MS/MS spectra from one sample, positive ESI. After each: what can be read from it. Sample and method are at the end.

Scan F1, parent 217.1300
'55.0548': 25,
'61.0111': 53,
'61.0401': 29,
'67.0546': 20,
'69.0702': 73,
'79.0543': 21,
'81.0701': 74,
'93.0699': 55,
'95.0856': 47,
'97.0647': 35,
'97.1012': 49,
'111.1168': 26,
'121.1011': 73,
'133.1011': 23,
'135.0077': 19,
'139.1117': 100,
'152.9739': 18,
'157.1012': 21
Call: Fragments with one fitting formula: 139.1117 C9H15O+, 121.1011 C9H13+, 93.0699 C7H9+, 81.0701 C6H9+, 69.0702 C5H9+. It comes off at 3.7 min.

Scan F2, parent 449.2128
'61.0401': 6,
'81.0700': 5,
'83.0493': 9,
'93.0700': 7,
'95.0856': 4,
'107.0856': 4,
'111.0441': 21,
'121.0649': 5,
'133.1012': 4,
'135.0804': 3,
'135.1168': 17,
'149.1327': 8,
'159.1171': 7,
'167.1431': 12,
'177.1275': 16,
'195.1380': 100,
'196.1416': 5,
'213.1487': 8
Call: Fragments with one fitting formula: 167.1431 C11H19O+, 149.1327 C11H17+, 135.1168 C10H15+, 111.0441 C6H7O2+, 83.0493 C5H7O+. Formula candidates: C19H33N2O10+ 0.77. It comes off at 3.8 min.

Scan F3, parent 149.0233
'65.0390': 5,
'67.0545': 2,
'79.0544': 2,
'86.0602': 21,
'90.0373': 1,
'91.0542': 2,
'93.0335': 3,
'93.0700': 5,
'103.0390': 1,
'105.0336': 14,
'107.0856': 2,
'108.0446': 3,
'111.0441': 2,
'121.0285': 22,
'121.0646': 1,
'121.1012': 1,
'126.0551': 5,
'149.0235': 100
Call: Neutral losses: CO to 121.0285, CO2 to 105.0336. Ion formula C8H5O3+; adduct and structure open. A better scan would help confirm this. It comes off at 3.8 min.

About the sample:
Sample origin: Homo sapiens
Mass spectrometer: Q Exactive
Preparation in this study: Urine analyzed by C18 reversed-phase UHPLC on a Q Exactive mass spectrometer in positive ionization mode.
Method: C18 RP-UHPLC positive mode, Q Exactive
Clinical group: type 1 diabetes
Material: urine
Project: SEED Grants - - Urine
